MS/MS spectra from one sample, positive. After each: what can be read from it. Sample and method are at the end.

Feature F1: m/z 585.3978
585.398 | 999 [C30H58NaO9+ precursor]; 89.060 | 192 [C4H9O2+]; 285.257 | 111 [C21H33+]; 95.085 | 104 [C7H11+]; 81.070 | 97 [C6H9+]; 133.086 | 92; 71.086 | 74 [C5H11+]; 131.085 | 73 [C10H11+]; 105.070 | 71 [C8H9+]; 93.070 | 67 [C7H9+]; 67.055 | 63 [C5H7+]; 109.101 | 63 [C8H13+]; 227.201 | 57 [C14H27O2+]; 87.044 | 56 [C4H7O2+]; 117.070 | 55 [C9H9+]; 119.085 | 55 [C9H11+]; 173.132 | 50 [C13H17+]; 121.101 | 48 [C9H13+]; 107.086 | 47 [C8H11+]; 57.070 | 47 [C4H9+]; 85.101 | 45 [C6H13+]; 91.054 | 44 [C7H7+]
Interpretation: Tentative composition C30H58NaO9+. The call may need more than this one scan. (p = 0.57). RT 7.4 min.
Candidates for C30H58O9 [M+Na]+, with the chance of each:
- CCCCCCCCCCCCCCCCCC(=O)OCCOCCOCCOCCOCCOCC(=O)O: 35%
- not listed: 65%

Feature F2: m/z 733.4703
733.471 | 999 [C36H70NaO13+ precursor]; 89.060 | 143 [C4H9O2+]; 133.086 | 68; 87.044 | 65 [C4H7O2+]; 71.086 | 36 [C5H11+]; 589.360 | 34; 171.138 | 29 [C10H19O2+]; 95.085 | 29 [C7H11+]; 177.112 | 28 [C8H17O4+]; 81.070 | 27 [C6H9+]; 85.101 | 26 [C6H13+]; 73.029 | 22 [C3H5O2+]; 57.070 | 22 [C4H9+]; 159.117 | 20 [C12H15+]; 107.085 | 20 [C8H11+]; 172.141 | 18; 93.070 | 18 [C7H9+]; 133.101 | 17; 109.101 | 17 [C8H13+]; 119.085 | 16 [C9H11+]; 91.054 | 15 [C7H7+]; 131.086 | 15 [C10H11+]
Interpretation: Likely formula C36H70O13 ([M+Na]+, ion C36H70NaO13+). This ion alone may not settle the call. (p = 0.70). RT 7.4 min.

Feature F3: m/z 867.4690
89.060 | 999 [C4H9O2+]; 95.085 | 949 [C7H11+]; 81.070 | 729 [C6H9+]; 93.070 | 646 [C7H9+]; 133.086 | 642; 87.044 | 607 [C4H7O2+]; 67.055 | 573 [C5H7+]; 119.086 | 557 [C9H11+]; 91.054 | 529 [C7H7+]; 121.101 | 519 [C9H13+]; 79.054 | 507 [C6H7+]; 107.085 | 505 [C8H11+]; 105.070 | 465 [C8H9+]; 133.101 | 417; 145.101 | 390 [C11H13+]; 71.086 | 379 [C5H11+]; 135.117 | 378 [C10H15+]; 131.085 | 334 [C10H11+]; 109.101 | 313 [C8H13+]; 147.117 | 312 [C11H15+]; 159.117 | 295 [C12H15+]; 117.070 | 251 [C9H9+]
Interpretation: Likely formula C43H72O16 ([M+Na]+, ion C43H72NaO16+). This ion alone may not settle the call. (p = 0.72). RT 7.4 min.

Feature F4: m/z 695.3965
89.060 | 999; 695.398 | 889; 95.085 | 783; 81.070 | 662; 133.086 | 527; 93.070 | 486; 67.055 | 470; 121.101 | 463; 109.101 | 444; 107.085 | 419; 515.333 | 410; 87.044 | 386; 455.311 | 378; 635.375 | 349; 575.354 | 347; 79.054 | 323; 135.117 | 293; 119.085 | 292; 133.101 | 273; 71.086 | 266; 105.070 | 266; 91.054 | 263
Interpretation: Formula candidates: C32H59N2O14+, score 0.20. Neutral losses: C2H4O2 to 635.375, C6H12O6 to 515.333. By mass alone: 135.117 C10H15+, 121.101 C9H13+, 119.085 C9H11+, 109.101 C8H13+, 107.085 C8H11+, 105.070 C8H9+, 95.085 C7H11+, 93.070 C7H9+, 91.054 C7H7+, 89.060 C4H9O2+, 87.044 C4H7O2+, 81.070 C6H9+, 79.054 C6H7+, 71.086 C5H11+, 67.055 C5H7+. Often a marker: 91.054 (benzyl or tropylium), 89.060 (polyethylene glycol unit); isomers are possible. RT 7.4 min.

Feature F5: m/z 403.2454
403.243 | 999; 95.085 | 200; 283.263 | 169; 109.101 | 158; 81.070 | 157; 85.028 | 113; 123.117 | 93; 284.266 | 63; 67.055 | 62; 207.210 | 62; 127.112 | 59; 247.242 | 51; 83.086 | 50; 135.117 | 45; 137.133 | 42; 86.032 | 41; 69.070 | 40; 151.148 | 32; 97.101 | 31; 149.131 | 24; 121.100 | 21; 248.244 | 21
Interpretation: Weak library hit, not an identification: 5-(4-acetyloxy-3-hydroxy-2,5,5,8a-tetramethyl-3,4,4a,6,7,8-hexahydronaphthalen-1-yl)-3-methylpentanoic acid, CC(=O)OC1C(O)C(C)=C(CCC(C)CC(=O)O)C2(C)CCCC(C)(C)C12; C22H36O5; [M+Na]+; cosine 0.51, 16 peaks. Formula candidates: C22H36NaO5+, score 0.08. By mass alone: 151.148 C11H19+, 137.133 C10H17+, 135.117 C10H15+, 127.112 C8H15O+, 123.117 C9H15+, 121.100 C9H13+, 109.101 C8H13+, 97.101 C7H13+, 95.085 C7H11+, 85.028 C4H5O2+, 83.086 C6H11+, 81.070 C6H9+, 69.070 C5H9+, 67.055 C5H7+. RT 7.4 min.

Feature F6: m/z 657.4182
657.419 | 999 [C33H62NaO11+ precursor]; 89.060 | 320 [C4H9O2+]; 87.044 | 319 [C4H7O2+]; 255.231 | 177 [C16H31O2+]; 133.086 | 137; 227.201 | 96 [C14H27O2+]; 71.086 | 84 [C5H11+]; 199.133 | 73 [C11H19O3+]; 131.070 | 71 [C6H11O3+]; 81.070 | 59 [C6H9+]; 175.097 | 58 [C8H15O4+]; 57.070 | 58 [C4H9+]; 177.112 | 55 [C8H17O4+]; 85.101 | 53 [C6H13+]; 93.070 | 50 [C7H9+]; 67.054 | 49 [C5H7+]; 95.086 | 49 [C7H11+]; 269.247 | 47 [C17H33O2+]; 234.052 | 44 [C12H10O5+•]; 256.235 | 42; 109.101 | 41 [C8H13+]; 79.054 | 36 [C6H7+]
Interpretation: Tentative composition C33H62NaO11+. This ion alone may not settle the call. (p = 0.75). RT 7.4 min.

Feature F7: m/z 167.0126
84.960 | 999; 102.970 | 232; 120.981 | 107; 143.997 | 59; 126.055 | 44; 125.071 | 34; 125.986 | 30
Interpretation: Likely inorganic or metal-containing ion. (p = 0.80). RT 7.4 min.

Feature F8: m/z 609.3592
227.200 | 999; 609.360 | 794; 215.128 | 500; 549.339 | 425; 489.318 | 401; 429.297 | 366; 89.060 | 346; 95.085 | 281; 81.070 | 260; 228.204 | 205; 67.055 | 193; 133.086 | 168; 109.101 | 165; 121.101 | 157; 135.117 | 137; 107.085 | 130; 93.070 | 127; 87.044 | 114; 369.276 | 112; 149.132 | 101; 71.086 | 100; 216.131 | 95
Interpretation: Formula candidates: C31H54NaO10+, score 0.18. Neutral losses: C2H4O2 to 549.339, C6H12O6 to 429.297. By mass alone: 149.132 C11H17+, 135.117 C10H15+, 121.101 C9H13+, 109.101 C8H13+, 107.085 C8H11+, 95.085 C7H11+, 93.070 C7H9+, 89.060 C4H9O2+, 87.044 C4H7O2+, 81.070 C6H9+, 71.086 C5H11+, 67.055 C5H7+. Often a marker: 89.060 (polyethylene glycol unit); isomers are possible. RT 7.4 min.

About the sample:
Species: Homo sapiens
Mass spectrometer: Q Exactive
Study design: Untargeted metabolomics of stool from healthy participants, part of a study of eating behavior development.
Sample metadata: material: stool; extract: ethanol-water (9:1); method: C18 RP-UHPLC, Q Exactive, positive mode; clinical group: healthy
Dataset: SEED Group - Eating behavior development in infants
Tags: Metabolomics
Accession: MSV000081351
